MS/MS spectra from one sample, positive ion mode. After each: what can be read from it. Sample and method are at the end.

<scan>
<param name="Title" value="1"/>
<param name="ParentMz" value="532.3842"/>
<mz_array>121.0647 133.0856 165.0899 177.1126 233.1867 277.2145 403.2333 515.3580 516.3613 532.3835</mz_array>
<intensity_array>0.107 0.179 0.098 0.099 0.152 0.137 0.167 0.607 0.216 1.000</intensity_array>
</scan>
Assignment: Likely CC(C)(C)CC(C)(C)c1ccc(OCCOCCOCCOCCOCCOCCOCCO)cc1 (C28H50O8, [M+NH4]+). Retention 10.4 min.
Chance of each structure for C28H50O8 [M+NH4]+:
- CC(C)(C)CC(C)(C)c1ccc(OCCOCCOCCOCCOCCOCCOCCO)cc1: 0.75
- CCCCCC(C)(C)c1ccc(OCCOCCOCCOCCOCCOCCOCCO)cc1: 0.04
- none of these: 0.21
Fragment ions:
- 121.0647 = C8H9O+
- 165.0899 = C10H13O2+
- 277.2145 = C18H29O2+
- 403.2333 = C20H35O8+ (loss of C8H19N)
- 515.3580 = C28H51O8+ (loss of NH3)
- 532.3835 = C28H54NO8+ (precursor)

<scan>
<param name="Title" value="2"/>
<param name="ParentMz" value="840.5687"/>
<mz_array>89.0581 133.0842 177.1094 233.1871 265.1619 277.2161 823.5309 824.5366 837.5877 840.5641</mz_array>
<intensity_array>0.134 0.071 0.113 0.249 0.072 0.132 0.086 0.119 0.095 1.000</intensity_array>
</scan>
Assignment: The ion is C42H82NO15+. A better scan would help confirm this. Retention 10.4 min.
Fragment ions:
- 89.0581 = C4H9O2+
- 133.0842 = C6H13O3+
- 233.1871 = C16H25O+
- 265.1619 = C12H25O6+
- 277.2161 = C18H29O2+
- 823.5309 = C42H79O15+ (loss of NH3)
- 824.5366 = C41H78NO15+ (loss of CH4)
- 840.5641 = C42H82NO15+ (precursor)

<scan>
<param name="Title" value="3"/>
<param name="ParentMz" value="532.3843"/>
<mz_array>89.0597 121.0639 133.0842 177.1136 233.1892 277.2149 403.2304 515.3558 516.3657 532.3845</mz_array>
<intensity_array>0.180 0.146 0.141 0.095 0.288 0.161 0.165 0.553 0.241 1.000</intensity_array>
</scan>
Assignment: Likely CC(C)(C)CC(C)(C)c1ccc(OCCOCCOCCOCCOCCOCCOCCO)cc1 (C28H50O8, [M+NH4]+). Retention 10.3 min.
Chance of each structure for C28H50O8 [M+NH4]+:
- CC(C)(C)CC(C)(C)c1ccc(OCCOCCOCCOCCOCCOCCOCCO)cc1: 0.75
- CCCCCC(C)(C)c1ccc(OCCOCCOCCOCCOCCOCCOCCO)cc1: 0.04
- none of these: 0.21
Fragment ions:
- 121.0639 = C8H9O+
- 233.1892 = C16H25O+
- 277.2149 = C18H29O2+
- 403.2304 = C20H35O8+ (loss of C8H19N)
- 515.3558 = C28H51O8+ (loss of NH3)
- 532.3845 = C28H54NO8+ (precursor)

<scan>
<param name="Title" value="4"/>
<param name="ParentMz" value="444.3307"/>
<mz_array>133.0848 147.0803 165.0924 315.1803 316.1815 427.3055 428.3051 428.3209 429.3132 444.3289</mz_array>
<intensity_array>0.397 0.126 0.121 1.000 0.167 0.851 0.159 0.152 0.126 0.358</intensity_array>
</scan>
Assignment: Likely CC(C)(C)CC(C)(C)c1ccc(OCCOCCOCCOCCOCCO)cc1 (C24H42O6, [M+NH4]+). Likely class: Benzene and substituted derivatives. A better scan would help confirm this. Retention 10.4 min.
Chance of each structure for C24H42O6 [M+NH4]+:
- CC(C)(C)CC(C)(C)c1ccc(OCCOCCOCCOCCOCCO)cc1: 0.72
- none of these: 0.28
Fragment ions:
- 147.0803 = C10H11O+
- 315.1803 = C16H27O6+ (loss of C8H19N)
- 427.3055 = C24H43O6+ (loss of NH3)
- 444.3289 = C24H46NO6+ (precursor)

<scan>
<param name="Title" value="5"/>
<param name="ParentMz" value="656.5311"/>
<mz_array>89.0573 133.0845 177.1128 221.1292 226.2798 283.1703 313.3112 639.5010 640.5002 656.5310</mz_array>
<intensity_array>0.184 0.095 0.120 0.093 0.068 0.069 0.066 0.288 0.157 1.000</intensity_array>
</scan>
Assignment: Best ion formula, uncertain: C34H74NO10+. Retention 10.5 min.

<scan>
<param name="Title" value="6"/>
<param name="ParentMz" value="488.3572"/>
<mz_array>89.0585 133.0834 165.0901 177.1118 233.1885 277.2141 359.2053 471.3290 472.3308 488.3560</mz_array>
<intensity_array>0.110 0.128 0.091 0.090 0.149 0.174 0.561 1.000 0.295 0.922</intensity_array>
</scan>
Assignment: Likely CC(C)(C)CC(C)(C)c1ccc(OCCOCCOCCOCCOCCOCCO)cc1 (C26H46O7, [M+NH4]+). Retention 10.5 min.
Chance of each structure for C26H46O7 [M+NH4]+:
- CC(C)(C)CC(C)(C)c1ccc(OCCOCCOCCOCCOCCOCCO)cc1: 0.75
- none of these: 0.25
Fragment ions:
- 165.0901 = C10H13O2+
- 233.1885 = C16H25O+
- 359.2053 = C18H31O7+ (loss of C8H19N)
- 471.3290 = C26H47O7+ (loss of NH3)
- 488.3560 = C26H50NO7+ (precursor)

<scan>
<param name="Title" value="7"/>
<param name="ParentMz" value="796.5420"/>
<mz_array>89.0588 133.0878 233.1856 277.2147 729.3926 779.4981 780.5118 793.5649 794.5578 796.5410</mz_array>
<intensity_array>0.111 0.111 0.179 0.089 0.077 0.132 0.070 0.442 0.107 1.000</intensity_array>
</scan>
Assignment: Best ion formula, uncertain: C40H78NO14+. A better scan would help confirm this. Retention 10.4 min.

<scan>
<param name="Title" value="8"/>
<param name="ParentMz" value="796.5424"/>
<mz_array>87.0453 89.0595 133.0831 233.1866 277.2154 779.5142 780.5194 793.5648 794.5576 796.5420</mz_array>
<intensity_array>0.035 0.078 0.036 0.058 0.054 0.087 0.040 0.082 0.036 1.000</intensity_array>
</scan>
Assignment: Best ion formula, uncertain: C40H78NO14+. A better scan would help confirm this. Retention 10.4 min.

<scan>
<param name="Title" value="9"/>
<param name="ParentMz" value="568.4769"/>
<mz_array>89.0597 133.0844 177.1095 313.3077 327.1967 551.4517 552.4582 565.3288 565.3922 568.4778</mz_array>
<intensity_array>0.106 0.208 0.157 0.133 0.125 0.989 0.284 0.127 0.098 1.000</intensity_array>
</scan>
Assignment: Tentatively CCCCCCCCCCCCCCCCOCCOCCOCCOCCOCCOCCOCCO or a related isomer (C30H62O8, [M+NH4]+). A better scan would help confirm this. Retention 10.6 min.
Chance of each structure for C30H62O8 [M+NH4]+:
- CCCCCCCCCCCCCCCCOCCOCCOCCOCCOCCOCCOCCO: 0.50
- CCCCCCCCC(CCCCCC)COCCOCCOCCOCCOCCOCCOCCO: 0.04
- none of these: 0.46
Fragment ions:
- 551.4517 = C30H63O8+ (loss of NH3)
- 568.4778 = C30H66NO8+ (precursor)

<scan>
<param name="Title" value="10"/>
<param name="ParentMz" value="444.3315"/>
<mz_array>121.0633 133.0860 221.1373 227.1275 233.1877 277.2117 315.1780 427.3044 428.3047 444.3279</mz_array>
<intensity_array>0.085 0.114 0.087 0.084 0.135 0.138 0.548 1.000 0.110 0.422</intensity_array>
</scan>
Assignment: Tentatively CC(C)(C)CC(C)(C)c1ccc(OCCOCCOCCOCCOCCO)cc1 (C24H42O6, [M+NH4]+). A better scan would help confirm this. Retention 10.4 min.
Chance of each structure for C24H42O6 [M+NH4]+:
- CC(C)(C)CC(C)(C)c1ccc(OCCOCCOCCOCCOCCO)cc1: 0.66
- none of these: 0.34
Fragment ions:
- 121.0633 = C8H9O+
- 227.1275 = C12H19O4+
- 233.1877 = C16H25O+
- 315.1780 = C16H27O6+ (loss of C8H19N)
- 427.3044 = C24H43O6+ (loss of NH3)
- 444.3279 = C24H46NO6+ (precursor)

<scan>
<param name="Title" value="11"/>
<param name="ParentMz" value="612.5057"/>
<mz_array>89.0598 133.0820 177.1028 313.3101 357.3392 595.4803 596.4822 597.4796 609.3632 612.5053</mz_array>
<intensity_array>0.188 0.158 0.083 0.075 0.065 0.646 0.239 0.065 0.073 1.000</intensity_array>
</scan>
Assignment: Ion C32H70NO9+, likely [M+NH4]+ of C32H66O9; structure open. A better scan would help confirm this. Retention 10.6 min.
Chance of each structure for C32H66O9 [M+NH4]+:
- CCCCCCCCCCCCCCCCOCCOCCOCCOCCOCCOCCOCCOCCO: 0.47
- none of these: 0.53
Fragment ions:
- 313.3101 = C20H41O2+
- 595.4803 = C32H67O9+ (loss of NH3)
- 612.5053 = C32H70NO9+ (precursor)

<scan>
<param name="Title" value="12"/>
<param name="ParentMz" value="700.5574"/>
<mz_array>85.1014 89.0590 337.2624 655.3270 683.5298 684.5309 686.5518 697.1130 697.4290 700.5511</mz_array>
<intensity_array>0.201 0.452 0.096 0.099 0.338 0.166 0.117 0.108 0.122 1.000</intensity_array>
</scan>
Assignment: Best ion formula, uncertain: C36H78NO11+. A better scan would help confirm this. Retention 10.5 min.

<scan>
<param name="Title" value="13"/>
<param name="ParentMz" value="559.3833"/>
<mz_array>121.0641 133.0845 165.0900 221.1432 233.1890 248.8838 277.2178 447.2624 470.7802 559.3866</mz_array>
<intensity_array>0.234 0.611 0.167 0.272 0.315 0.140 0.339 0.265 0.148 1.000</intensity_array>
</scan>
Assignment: Best ion formula, uncertain: C30H55O9+. Retention 10.5 min.

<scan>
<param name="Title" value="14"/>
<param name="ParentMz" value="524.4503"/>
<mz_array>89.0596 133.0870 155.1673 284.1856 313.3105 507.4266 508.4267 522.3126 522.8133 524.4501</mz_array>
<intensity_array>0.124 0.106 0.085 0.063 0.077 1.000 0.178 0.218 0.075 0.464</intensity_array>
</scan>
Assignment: Ion C28H62NO7+, likely [M+NH4]+ of C28H58O7; structure open. A better scan would help confirm this. Retention 10.6 min.
Chance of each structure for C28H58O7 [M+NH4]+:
- CCCCCCCCCCCCCCCCOCCOCCOCCOCCOCCOCCO: 0.47
- none of these: 0.53
Fragment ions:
- 507.4266 = C28H59O7+ (loss of NH3)
- 524.4501 = C28H62NO7+ (precursor)

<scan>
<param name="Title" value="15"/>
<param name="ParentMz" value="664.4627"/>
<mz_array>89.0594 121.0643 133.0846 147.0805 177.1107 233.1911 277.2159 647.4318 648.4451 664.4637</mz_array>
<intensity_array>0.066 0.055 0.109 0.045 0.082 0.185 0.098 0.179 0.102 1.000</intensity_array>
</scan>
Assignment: Tentatively Oxtoxynol-10, CC(C)(C)CC(C)(C)c1ccc(OCCOCCOCCOCCOCCOCCOCCOCCOCCOCCO)cc1 (C34H62O11, [M+NH4]+). Retention 10.3 min.
Chance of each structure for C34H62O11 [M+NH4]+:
- Oxtoxynol-10, CC(C)(C)CC(C)(C)c1ccc(OCCOCCOCCOCCOCCOCCOCCOCCOCCOCCO)cc1: 0.58
- CCCCCCCCc1ccc(OCCOCCOCCOCCOCCOCCOCCOCCOCCOCCO)cc1: 0.10
- CCCCCC(C)(C)c1ccc(OCCOCCOCCOCCOCCOCCOCCOCCOCCOCCO)cc1: 0.04
- none of these: 0.28
Fragment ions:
- 89.0594 = C4H9O2+
- 121.0643 = C8H9O+
- 133.0846 = C6H13O3+
- 147.0805 = C10H11O+
- 177.1107 = C8H17O4+
- 233.1911 = C16H25O+
- 277.2159 = C18H29O2+
- 647.4318 = C34H63O11+ (loss of NH3)
- 664.4637 = C34H66NO11+ (precursor)

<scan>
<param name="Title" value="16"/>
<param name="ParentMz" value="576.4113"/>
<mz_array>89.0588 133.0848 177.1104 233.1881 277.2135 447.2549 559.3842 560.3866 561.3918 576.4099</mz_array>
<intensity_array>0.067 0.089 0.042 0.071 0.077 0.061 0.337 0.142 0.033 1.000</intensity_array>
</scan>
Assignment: Likely Anapoe-X-114, CC(C)(C)CC(C)(C)c1ccc(OCCOCCOCCOCCOCCOCCOCCOCCO)cc1 (C30H54O9, [M+NH4]+). Retention 10.4 min.
Chance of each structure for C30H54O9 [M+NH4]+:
- Anapoe-X-114, CC(C)(C)CC(C)(C)c1ccc(OCCOCCOCCOCCOCCOCCOCCOCCO)cc1: 0.74
- CCCCCCCCc1ccc(OCCOCCOCCOCCOCCOCCOCCOCCO)cc1: 0.04
- none of these: 0.22
Fragment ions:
- 89.0588 = C4H9O2+
- 133.0848 = C6H13O3+
- 177.1104 = C8H17O4+
- 233.1881 = C16H25O+
- 277.2135 = C18H29O2+
- 447.2549 = C22H39O9+ (loss of C8H19N)
- 559.3842 = C30H55O9+ (loss of NH3)
- 576.4099 = C30H58NO9+ (precursor)

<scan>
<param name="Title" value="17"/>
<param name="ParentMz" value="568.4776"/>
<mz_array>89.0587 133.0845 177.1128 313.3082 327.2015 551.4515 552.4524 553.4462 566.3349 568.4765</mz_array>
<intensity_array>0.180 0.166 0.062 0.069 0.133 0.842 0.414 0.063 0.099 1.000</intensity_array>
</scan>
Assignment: Tentatively CCCCCCCCCCCCCCCCOCCOCCOCCOCCOCCOCCOCCO or a related isomer (C30H62O8, [M+NH4]+). Retention 10.6 min.
Chance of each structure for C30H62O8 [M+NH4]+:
- CCCCCCCCCCCCCCCCOCCOCCOCCOCCOCCOCCOCCO: 0.63
- none of these: 0.37
Fragment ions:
- 327.2015 = C14H31O8+
- 551.4515 = C30H63O8+ (loss of NH3)
- 568.4765 = C30H66NO8+ (precursor)

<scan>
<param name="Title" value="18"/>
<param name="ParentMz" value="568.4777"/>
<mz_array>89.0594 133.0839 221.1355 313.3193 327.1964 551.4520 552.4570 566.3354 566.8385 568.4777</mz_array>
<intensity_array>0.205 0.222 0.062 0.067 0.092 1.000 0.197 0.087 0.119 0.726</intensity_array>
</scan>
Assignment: Tentatively CCCCCCCCCCCCCCCCOCCOCCOCCOCCOCCOCCOCCO or a related isomer (C30H62O8, [M+NH4]+). Likely class: Organooxygen compounds. A better scan would help confirm this. Retention 10.6 min.
Chance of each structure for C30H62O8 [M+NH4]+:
- CCCCCCCCCCCCCCCCOCCOCCOCCOCCOCCOCCOCCO: 0.50
- CCCCCCCCC(CCCCCC)COCCOCCOCCOCCOCCOCCOCCO: 0.04
- none of these: 0.46
Fragment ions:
- 551.4520 = C30H63O8+ (loss of NH3)
- 568.4777 = C30H66NO8+ (precursor)

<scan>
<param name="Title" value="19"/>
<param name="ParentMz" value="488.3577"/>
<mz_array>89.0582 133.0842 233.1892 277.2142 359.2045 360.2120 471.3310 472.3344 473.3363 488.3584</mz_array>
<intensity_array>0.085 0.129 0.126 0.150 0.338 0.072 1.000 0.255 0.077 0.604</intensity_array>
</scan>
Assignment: Likely CC(C)(C)CC(C)(C)c1ccc(OCCOCCOCCOCCOCCOCCO)cc1 (C26H46O7, [M+NH4]+). Likely class: Benzene and substituted derivatives. Retention 10.5 min.
Chance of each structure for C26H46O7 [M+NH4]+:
- CC(C)(C)CC(C)(C)c1ccc(OCCOCCOCCOCCOCCOCCO)cc1: 0.75
- none of these: 0.25
Fragment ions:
- 233.1892 = C16H25O+
- 359.2045 = C18H31O7+ (loss of C8H19N)
- 471.3310 = C26H47O7+ (loss of NH3)
- 488.3584 = C26H50NO7+ (precursor)

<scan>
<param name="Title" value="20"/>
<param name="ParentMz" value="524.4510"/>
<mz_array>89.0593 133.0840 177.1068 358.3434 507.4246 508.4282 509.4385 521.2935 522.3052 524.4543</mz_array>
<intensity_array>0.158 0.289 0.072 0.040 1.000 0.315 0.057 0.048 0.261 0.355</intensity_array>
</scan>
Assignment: Best ion formula, uncertain: C28H62NO7+. Retention 10.7 min.
Chance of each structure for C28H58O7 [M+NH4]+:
- CCCCCCCCCCCCCCCCOCCOCCOCCOCCOCCOCCO: 0.44
- none of these: 0.56
Fragment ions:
- 507.4246 = C28H59O7+ (loss of NH3)
- 524.4543 = C28H62NO7+ (precursor)

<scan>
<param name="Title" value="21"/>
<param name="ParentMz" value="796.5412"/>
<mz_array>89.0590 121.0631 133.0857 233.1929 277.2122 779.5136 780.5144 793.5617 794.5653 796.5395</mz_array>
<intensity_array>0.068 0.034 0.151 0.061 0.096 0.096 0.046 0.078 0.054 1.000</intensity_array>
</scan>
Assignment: Best ion formula, uncertain: C40H78NO14+. Retention 10.4 min.
Chance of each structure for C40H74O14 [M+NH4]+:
- Triton X-100.13, CC(C)(C)CC(C)(C)c1ccc(OCCOCCOCCOCCOCCOCCOCCOCCOCCOCCOCCOCCOCCO)cc1: 0.10
- CCCCCCCCc1ccc(OCCOCCOCCOCCOCCOCCOCCOCCOCCOCCOCCOCCOCCO)cc1: 0.09
- none of these: 0.81
Fragment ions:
- 89.0590 = C4H9O2+
- 121.0631 = C8H9O+
- 133.0857 = C6H13O3+
- 779.5136 = C40H75O14+ (loss of NH3)
- 796.5395 = C40H78NO14+ (precursor)

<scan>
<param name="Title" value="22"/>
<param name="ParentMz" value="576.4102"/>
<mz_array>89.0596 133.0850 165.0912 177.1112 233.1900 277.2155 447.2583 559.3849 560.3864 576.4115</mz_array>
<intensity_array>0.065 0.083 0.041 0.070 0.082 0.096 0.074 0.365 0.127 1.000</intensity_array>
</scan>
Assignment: Likely Anapoe-X-114, CC(C)(C)CC(C)(C)c1ccc(OCCOCCOCCOCCOCCOCCOCCOCCO)cc1 (C30H54O9, [M+NH4]+). Likely class: Benzene and substituted derivatives. Retention 10.3 min.
Chance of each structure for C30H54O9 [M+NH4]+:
- Anapoe-X-114, CC(C)(C)CC(C)(C)c1ccc(OCCOCCOCCOCCOCCOCCOCCOCCO)cc1: 0.74
- CCCCCCCCc1ccc(OCCOCCOCCOCCOCCOCCOCCOCCO)cc1: 0.04
- none of these: 0.22
Fragment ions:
- 89.0596 = C4H9O2+
- 133.0850 = C6H13O3+
- 165.0912 = C10H13O2+
- 177.1112 = C8H17O4+
- 233.1900 = C16H25O+
- 277.2155 = C18H29O2+
- 447.2583 = C22H39O9+ (loss of C8H19N)
- 559.3849 = C30H55O9+ (loss of NH3)
- 576.4115 = C30H58NO9+ (precursor)

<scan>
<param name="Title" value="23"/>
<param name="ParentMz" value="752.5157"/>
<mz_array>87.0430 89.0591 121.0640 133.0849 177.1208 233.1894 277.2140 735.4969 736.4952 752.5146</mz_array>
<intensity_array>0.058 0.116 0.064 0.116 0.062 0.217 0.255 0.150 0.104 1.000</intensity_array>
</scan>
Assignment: Best ion formula, uncertain: C38H74NO13+. Retention 10.4 min.
Fragment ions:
- 87.0430 = C4H7O2+
- 89.0591 = C4H9O2+
- 121.0640 = C8H9O+
- 133.0849 = C6H13O3+
- 233.1894 = C16H25O+
- 277.2140 = C18H29O2+
- 752.5146 = C38H74NO13+ (precursor)

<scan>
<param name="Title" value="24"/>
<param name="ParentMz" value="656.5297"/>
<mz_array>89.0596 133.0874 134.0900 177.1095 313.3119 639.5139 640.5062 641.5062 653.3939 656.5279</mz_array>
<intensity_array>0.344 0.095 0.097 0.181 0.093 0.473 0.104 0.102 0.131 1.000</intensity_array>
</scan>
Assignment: Best ion formula, uncertain: C34H74NO10+. A better scan would help confirm this. Retention 10.5 min.

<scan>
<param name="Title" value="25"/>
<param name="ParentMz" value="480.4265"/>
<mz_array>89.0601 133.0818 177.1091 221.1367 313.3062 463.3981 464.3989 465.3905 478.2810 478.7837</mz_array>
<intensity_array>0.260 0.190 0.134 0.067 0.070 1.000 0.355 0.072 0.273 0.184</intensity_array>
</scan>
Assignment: Ion C26H58NO6+, likely [M+NH4]+ of C26H54O6; structure open. A better scan would help confirm this. Retention 10.7 min.
Chance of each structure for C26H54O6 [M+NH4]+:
- 2-[2-[2-[2-(2-hexadecoxyethoxy)ethoxy]ethoxy]ethoxy]ethanol, CCCCCCCCCCCCCCCCOCCOCCOCCOCCOCCO: 0.36
- none of these: 0.64
Fragment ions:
- 463.3981 = C26H55O6+ (loss of NH3)

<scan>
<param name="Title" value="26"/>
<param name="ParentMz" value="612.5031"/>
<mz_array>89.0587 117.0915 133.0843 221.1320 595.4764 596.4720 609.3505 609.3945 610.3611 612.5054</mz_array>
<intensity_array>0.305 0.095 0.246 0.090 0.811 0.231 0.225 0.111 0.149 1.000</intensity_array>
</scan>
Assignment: Best ion formula, uncertain: C32H70NO9+. Retention 10.6 min.
Fragment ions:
- 117.0915 = C6H13O2+
- 221.1320 = C17H17+
- 595.4764 = C32H67O9+ (loss of NH3)
- 596.4720 = C31H66NO9+ (loss of CH4)
- 612.5054 = C32H70NO9+ (precursor)

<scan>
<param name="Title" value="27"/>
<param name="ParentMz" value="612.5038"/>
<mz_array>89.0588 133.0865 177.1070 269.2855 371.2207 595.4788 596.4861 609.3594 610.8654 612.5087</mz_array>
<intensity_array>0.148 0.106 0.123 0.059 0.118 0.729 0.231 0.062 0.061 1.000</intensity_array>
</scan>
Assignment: Best ion formula, uncertain: C32H70NO9+. Retention 10.6 min.
Chance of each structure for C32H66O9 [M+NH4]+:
- CCCCCCCCCCCCCCCCOCCOCCOCCOCCOCCOCCOCCOCCO: 0.38
- none of these: 0.62
Fragment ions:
- 269.2855 = C18H37O+
- 595.4788 = C32H67O9+ (loss of NH3)
- 612.5087 = C32H70NO9+ (precursor)

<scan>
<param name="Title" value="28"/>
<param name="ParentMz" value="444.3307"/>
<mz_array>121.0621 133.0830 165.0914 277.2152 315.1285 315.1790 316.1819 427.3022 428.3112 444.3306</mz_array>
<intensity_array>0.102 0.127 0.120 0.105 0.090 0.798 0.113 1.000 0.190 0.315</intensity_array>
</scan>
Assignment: Likely CC(C)(C)CC(C)(C)c1ccc(OCCOCCOCCOCCOCCO)cc1 (C24H42O6, [M+NH4]+). Likely class: Benzene and substituted derivatives. Retention 10.4 min.
Chance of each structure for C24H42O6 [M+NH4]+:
- CC(C)(C)CC(C)(C)c1ccc(OCCOCCOCCOCCOCCO)cc1: 0.73
- CCCCCC(C)(C)c1ccc(OCCOCCOCCOCCOCCO)cc1: 0.05
- none of these: 0.22
Fragment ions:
- 165.0914 = C10H13O2+
- 315.1790 = C16H27O6+ (loss of C8H19N)
- 427.3022 = C24H43O6+ (loss of NH3)
- 444.3306 = C24H46NO6+ (precursor)

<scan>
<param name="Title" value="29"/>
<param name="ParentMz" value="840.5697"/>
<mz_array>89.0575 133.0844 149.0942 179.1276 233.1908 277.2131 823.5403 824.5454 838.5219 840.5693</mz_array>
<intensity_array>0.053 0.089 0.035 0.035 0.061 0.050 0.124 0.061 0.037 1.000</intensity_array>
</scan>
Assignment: Best ion formula, uncertain: C42H82NO15+. A better scan would help confirm this. Retention 10.5 min.
Fragment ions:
- 133.0844 = C6H13O3+
- 149.0942 = C10H13O+
- 179.1276 = C8H19O4+
- 233.1908 = C16H25O+
- 277.2131 = C18H29O2+
- 823.5403 = C42H79O15+ (loss of NH3)
- 840.5693 = C42H82NO15+ (precursor)

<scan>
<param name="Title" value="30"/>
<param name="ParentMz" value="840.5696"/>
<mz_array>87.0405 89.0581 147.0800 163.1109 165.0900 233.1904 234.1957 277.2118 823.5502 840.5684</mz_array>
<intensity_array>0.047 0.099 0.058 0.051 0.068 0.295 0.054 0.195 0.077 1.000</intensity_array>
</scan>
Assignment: Ion C42H82NO15+, likely [M+NH4]+ of C42H78O15; structure open. A better scan would help confirm this. Retention 10.5 min.
Chance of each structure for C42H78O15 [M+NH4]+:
- Triton X-100.14, CC(C)(C)CC(C)(C)c1ccc(OCCOCCOCCOCCOCCOCCOCCOCCOCCOCCOCCOCCOCCOCCO)cc1: 0.30
- CCCCCCCCc1ccc(OCCOCCOCCOCCOCCOCCOCCOCCOCCOCCOCCOCCOCCOCCO)cc1: 0.09
- none of these: 0.61
Fragment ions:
- 89.0581 = C4H9O2+
- 147.0800 = C10H11O+
- 163.1109 = C11H15O+
- 165.0900 = C10H13O2+
- 233.1904 = C16H25O+
- 840.5684 = C42H82NO15+ (precursor)

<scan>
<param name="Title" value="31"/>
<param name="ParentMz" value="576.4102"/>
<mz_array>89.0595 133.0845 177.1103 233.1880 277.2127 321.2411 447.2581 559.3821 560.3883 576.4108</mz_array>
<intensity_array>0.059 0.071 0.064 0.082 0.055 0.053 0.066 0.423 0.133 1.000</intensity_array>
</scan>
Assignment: Likely Anapoe-X-114, CC(C)(C)CC(C)(C)c1ccc(OCCOCCOCCOCCOCCOCCOCCOCCO)cc1 (C30H54O9, [M+NH4]+). Retention 10.3 min.
Chance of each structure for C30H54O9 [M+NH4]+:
- Anapoe-X-114, CC(C)(C)CC(C)(C)c1ccc(OCCOCCOCCOCCOCCOCCOCCOCCO)cc1: 0.74
- CCCCCCCCc1ccc(OCCOCCOCCOCCOCCOCCOCCOCCO)cc1: 0.04
- none of these: 0.22
Fragment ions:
- 89.0595 = C4H9O2+
- 133.0845 = C6H13O3+
- 177.1103 = C8H17O4+
- 233.1880 = C16H25O+
- 277.2127 = C18H29O2+
- 447.2581 = C22H39O9+ (loss of C8H19N)
- 559.3821 = C30H55O9+ (loss of NH3)
- 576.4108 = C30H58NO9+ (precursor)

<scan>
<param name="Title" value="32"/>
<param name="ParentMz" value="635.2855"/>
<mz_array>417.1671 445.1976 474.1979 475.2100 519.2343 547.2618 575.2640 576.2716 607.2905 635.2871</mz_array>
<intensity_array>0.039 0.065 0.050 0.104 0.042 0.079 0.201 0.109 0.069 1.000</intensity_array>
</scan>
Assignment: Losses from the precursor: CO to 607.2905, C2H4O2 to 575.2640. Retention 10.5 min.

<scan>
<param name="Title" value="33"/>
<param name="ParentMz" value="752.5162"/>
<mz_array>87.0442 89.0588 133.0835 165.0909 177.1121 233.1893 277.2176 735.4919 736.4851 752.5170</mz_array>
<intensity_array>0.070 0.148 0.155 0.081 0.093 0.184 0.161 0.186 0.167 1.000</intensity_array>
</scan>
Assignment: Best ion formula, uncertain: C38H74NO13+. Retention 10.4 min.
Fragment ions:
- 87.0442 = C4H7O2+
- 89.0588 = C4H9O2+
- 165.0909 = C10H13O2+
- 177.1121 = C8H17O4+
- 233.1893 = C16H25O+
- 277.2176 = C18H29O2+
- 735.4919 = C38H71O13+ (loss of NH3)
- 736.4851 = C37H70NO13+ (loss of CH4)
- 752.5170 = C38H74NO13+ (precursor)

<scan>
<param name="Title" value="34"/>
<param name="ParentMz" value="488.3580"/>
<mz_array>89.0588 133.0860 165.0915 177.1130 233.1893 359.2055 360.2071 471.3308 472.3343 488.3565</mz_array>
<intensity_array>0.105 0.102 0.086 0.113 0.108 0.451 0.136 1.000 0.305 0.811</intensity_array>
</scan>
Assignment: Likely CC(C)(C)CC(C)(C)c1ccc(OCCOCCOCCOCCOCCOCCO)cc1 (C26H46O7, [M+NH4]+). Retention 10.5 min.
Chance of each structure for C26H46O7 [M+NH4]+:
- CC(C)(C)CC(C)(C)c1ccc(OCCOCCOCCOCCOCCOCCO)cc1: 0.75
- none of these: 0.25
Fragment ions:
- 165.0915 = C10H13O2+
- 233.1893 = C16H25O+
- 359.2055 = C18H31O7+ (loss of C8H19N)
- 471.3308 = C26H47O7+ (loss of NH3)
- 488.3565 = C26H50NO7+ (precursor)

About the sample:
Source: Citrus sinensis
Mass spectrometer: maXis 4G
Sample: material: leaf; extract: ethanol (100%)
Data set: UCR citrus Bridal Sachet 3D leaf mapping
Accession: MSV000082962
